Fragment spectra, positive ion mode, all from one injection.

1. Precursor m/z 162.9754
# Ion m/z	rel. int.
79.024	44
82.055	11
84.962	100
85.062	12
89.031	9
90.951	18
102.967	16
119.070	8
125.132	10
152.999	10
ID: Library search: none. No formula scored well. Observed at 2.1 min.

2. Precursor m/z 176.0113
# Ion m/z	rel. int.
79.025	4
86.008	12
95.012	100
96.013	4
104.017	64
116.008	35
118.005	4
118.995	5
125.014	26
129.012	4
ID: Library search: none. Formula candidates: C4H6N3O3S+ 0.09. Observed at 2.0 min.

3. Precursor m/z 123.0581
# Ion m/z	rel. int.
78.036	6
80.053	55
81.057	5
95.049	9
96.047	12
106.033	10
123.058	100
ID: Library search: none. No formula scored well. Neutral losses: HCN to 96.047, HNCO to 80.053, CH3NO to 78.036. Observed at 1.4 min.

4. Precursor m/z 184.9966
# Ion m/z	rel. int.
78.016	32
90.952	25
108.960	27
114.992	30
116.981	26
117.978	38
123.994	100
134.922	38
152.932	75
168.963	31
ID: Likely inorganic or metal-containing ion. A better scan would help confirm this. Observed at 2.1 min.

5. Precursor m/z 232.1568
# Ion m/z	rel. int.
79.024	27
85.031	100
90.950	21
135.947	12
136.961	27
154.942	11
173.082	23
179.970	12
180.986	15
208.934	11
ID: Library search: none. No formula scored well. Neutral losses: C3H9N to 173.082. Observed at 1.6 min.

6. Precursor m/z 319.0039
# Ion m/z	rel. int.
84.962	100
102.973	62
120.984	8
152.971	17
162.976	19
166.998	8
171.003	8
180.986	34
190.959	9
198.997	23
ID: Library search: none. No formula scored well. Observed at 1.5 min.

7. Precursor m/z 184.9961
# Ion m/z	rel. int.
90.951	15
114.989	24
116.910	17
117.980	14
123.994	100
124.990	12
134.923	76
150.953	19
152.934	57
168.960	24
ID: Likely inorganic or metal-containing ion. A better scan would help confirm this. Observed at 2.0 min.

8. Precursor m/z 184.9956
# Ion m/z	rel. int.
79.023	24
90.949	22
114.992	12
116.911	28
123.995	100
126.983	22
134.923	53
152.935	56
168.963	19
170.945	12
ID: Likely inorganic or metal-containing ion. A better scan would help confirm this. Observed at 2.1 min.

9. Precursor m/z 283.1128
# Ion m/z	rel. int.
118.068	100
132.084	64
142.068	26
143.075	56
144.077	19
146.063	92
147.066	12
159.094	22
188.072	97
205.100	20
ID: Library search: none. No formula scored well. Observed at 1.6 min.

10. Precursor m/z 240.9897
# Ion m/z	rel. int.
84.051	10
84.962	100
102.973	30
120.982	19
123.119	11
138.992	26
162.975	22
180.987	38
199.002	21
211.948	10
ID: Likely inorganic or metal-containing ion. A better scan would help confirm this. Observed at 1.7 min.

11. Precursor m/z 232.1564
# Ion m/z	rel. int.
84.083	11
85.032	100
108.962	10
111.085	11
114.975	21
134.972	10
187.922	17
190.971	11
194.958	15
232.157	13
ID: Best ion formula, uncertain: C11H22NO4+. Some main peaks are unassigned, so the spectrum may be mixed. Observed at 1.5 min.

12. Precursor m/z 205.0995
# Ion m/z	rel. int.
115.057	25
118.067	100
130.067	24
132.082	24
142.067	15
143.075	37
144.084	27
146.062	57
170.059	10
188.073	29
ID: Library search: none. Formula candidates: C8H17N2O2S+ 0.66. Top candidate: [M+H]+ of C8H16N2O2S. Assuming C8H17N2O2S+: peaks explained: 188.073 C8H14NO2S+, 146.062 C6H12NOS+, 144.084 C7H14NS+, 142.067 C7H12NS+, 130.067 C6H12NS+, 118.067 C5H12NS+, 115.057 C6H11S+. Neutral losses: NH3 to 188.073, C2H5NO2 to 130.067. Observed at 1.8 min.

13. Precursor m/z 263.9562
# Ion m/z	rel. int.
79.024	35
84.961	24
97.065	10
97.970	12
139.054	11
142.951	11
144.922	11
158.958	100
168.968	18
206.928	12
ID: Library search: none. No formula scored well. Observed at 1.6 min.

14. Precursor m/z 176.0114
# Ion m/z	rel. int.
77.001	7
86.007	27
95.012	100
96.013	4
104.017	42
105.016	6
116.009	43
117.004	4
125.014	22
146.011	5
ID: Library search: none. Formula candidates: C4H6N3O3S+ 0.10. Observed at 2.0 min.

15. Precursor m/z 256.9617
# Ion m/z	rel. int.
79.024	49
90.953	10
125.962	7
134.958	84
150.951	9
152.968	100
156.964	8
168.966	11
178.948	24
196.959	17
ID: Likely inorganic or metal-containing ion. Observed at 1.7 min.

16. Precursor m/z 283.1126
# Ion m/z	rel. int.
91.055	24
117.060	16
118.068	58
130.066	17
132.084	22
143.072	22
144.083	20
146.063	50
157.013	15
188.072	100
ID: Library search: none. No formula scored well. Observed at 1.4 min.

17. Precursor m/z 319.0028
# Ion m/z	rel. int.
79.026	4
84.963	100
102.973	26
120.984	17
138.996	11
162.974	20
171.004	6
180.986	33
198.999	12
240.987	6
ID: Likely inorganic or metal-containing ion. Observed at 2.1 min.

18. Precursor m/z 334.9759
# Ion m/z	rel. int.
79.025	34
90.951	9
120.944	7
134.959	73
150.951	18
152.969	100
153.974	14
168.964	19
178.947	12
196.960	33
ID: Likely inorganic or metal-containing ion. Observed at 2.1 min.

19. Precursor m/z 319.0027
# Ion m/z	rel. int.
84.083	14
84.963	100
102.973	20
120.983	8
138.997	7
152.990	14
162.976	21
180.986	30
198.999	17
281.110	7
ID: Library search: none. No formula scored well. Observed at 1.5 min.

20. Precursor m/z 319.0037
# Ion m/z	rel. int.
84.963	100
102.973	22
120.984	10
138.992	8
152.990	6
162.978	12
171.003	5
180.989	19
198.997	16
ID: Likely inorganic or metal-containing ion. Observed at 2.0 min.

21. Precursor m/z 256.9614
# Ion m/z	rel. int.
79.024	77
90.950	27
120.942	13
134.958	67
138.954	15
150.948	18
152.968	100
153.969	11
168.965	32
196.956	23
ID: Likely inorganic or metal-containing ion. Observed at 1.7 min.

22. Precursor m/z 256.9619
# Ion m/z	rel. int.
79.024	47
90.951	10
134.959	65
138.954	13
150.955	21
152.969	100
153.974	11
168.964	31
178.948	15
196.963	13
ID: Likely inorganic or metal-containing ion. Observed at 1.7 min.

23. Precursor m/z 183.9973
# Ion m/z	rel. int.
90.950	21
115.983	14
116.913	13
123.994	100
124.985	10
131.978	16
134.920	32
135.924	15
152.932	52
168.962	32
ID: Likely inorganic or metal-containing ion. Observed at 2.0 min.

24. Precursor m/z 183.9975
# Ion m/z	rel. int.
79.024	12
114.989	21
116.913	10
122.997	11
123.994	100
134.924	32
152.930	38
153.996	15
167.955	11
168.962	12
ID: Likely inorganic or metal-containing ion. Observed at 2.0 min.

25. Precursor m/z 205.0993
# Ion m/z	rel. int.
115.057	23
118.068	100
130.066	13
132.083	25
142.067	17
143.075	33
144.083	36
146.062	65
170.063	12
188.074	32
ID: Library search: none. Formula candidates: C8H17N2O2S+ 0.14. Neutral losses: NH3 to 188.074, H2O + NH3 to 170.063, C2H5NO2 to 130.066. Observed at 1.8 min.

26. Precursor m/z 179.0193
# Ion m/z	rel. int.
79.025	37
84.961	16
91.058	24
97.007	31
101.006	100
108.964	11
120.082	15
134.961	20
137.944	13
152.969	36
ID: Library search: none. No formula scored well. Observed at 1.4 min.

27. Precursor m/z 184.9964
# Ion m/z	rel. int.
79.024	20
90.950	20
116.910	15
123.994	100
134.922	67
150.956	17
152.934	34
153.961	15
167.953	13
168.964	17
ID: Likely inorganic or metal-containing ion. Observed at 2.0 min.

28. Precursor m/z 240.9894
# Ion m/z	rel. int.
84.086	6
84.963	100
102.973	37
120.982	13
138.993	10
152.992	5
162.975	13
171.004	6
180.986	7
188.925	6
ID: Likely inorganic or metal-containing ion. Observed at 1.9 min.

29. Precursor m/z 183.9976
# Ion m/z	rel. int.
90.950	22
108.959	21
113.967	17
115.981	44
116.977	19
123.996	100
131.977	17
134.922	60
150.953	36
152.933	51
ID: Likely inorganic or metal-containing ion. A better scan would help confirm this. Observed at 1.9 min.

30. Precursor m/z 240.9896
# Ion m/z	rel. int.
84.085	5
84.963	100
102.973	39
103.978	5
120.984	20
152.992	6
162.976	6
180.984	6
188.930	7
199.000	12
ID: Likely inorganic or metal-containing ion. Observed at 1.9 min.

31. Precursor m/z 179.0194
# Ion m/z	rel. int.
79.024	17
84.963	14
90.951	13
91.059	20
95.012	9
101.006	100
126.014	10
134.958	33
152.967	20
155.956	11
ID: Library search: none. Formula candidates: C6H11O2S2+ 0.53. Top candidate: [M+H]+ of C6H10O2S2. Assuming C6H11O2S2+: fragments: 134.958 C3H3O2S2+, 101.006 C4H5OS+, 95.012 C5H3O2+, 91.059 C4H11S+. Observed at 2.1 min.

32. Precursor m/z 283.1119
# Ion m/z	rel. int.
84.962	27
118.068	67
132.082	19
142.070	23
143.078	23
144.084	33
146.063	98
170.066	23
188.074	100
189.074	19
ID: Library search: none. Formula candidates: C13H19N2O3S+ 0.25. Observed at 1.4 min.

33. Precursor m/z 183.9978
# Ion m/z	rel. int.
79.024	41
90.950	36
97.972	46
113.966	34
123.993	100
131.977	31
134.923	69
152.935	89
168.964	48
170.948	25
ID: Likely inorganic or metal-containing ion. A better scan would help confirm this. Observed at 2.1 min.

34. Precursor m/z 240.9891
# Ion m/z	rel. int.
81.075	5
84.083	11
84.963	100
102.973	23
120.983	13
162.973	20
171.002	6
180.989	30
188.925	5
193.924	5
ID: Likely inorganic or metal-containing ion. Observed at 1.9 min.

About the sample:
Mass spectrometer: maXis
Study design: Mice were infected with Leishmania major in the footpad, and infected and uninfected footpad tissue was collected to profile host metabolite changes in cutaneous leishmaniasis. Tissue was extracted with aqueous and organic solvents and analysed by untargeted LC-MS/MS.
Sample metadata: method: aqueous extract; run type: pooled QC
Title: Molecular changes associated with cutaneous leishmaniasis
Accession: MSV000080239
